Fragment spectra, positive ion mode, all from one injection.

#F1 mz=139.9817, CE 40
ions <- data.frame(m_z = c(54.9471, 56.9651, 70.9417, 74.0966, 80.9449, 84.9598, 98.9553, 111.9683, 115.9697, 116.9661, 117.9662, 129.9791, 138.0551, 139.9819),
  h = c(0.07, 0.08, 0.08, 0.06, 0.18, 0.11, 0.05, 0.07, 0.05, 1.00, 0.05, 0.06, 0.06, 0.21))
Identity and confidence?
Likely inorganic or metal-containing ion. (p = 0.80) The spectrum may be mixed. It comes off at 58 s.

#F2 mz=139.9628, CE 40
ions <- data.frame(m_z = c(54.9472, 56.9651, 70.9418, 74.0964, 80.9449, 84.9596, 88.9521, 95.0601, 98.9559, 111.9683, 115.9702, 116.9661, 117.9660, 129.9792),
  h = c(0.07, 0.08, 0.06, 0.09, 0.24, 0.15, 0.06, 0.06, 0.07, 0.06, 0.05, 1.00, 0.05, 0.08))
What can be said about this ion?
Likely inorganic or metal-containing ion. (p = 0.80) The spectrum may be mixed. It comes off at 59 s.

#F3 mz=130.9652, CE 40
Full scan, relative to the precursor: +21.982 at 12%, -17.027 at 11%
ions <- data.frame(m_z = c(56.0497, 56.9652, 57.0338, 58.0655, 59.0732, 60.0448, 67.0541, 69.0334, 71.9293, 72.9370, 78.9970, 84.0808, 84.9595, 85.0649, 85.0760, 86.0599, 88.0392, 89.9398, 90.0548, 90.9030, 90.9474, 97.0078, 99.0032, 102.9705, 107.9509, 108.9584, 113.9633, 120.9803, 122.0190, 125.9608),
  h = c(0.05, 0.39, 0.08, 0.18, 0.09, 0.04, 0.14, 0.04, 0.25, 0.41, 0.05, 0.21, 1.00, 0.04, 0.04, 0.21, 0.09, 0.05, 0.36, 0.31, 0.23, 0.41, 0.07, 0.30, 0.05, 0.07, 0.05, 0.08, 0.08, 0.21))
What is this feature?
Reads as calcium adduct ion (CaC3H2NONa+). (p = 0.60). It comes off at 57 s.

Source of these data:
Sample origin: Canis lupus familiaris
MS platform: Thermo Q Exactive Orbitrap
Run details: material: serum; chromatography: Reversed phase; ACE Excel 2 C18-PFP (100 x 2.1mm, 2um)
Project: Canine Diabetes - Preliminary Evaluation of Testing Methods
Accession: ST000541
